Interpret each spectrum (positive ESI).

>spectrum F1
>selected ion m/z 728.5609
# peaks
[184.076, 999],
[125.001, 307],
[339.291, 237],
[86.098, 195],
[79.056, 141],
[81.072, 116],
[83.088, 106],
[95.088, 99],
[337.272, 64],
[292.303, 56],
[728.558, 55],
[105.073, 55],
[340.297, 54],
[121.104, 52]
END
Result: Ion C41H79NO7P+, likely [M+H]+ of C41H78NO7P; structure open. Class: Glycerophospholipids. tR 460 s.

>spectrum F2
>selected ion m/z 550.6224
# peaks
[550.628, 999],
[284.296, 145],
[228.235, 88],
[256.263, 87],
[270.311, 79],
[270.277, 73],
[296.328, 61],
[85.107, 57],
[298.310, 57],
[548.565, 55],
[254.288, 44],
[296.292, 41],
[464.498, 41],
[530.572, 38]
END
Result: Unassigned. tR 485 s.

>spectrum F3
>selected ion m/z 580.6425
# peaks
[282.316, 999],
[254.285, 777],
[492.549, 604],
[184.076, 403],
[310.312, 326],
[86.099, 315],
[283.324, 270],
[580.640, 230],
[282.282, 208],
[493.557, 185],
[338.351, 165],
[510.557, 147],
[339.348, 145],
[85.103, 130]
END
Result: Fragments with one fitting formula: 85.103 C6H13+. Ranked ion formulas (unconfirmed): C39H82NO+ (81% of fragment height). tR 497 s.

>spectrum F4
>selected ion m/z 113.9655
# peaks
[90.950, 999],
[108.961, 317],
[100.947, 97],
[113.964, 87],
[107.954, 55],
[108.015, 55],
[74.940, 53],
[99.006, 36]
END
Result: Likely iron adduct ion: FeC2H4NO+. This scan alone may not settle the call. tR 591 s.

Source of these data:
Acquired on: maXis
Sample: run type: pooled QC
Study: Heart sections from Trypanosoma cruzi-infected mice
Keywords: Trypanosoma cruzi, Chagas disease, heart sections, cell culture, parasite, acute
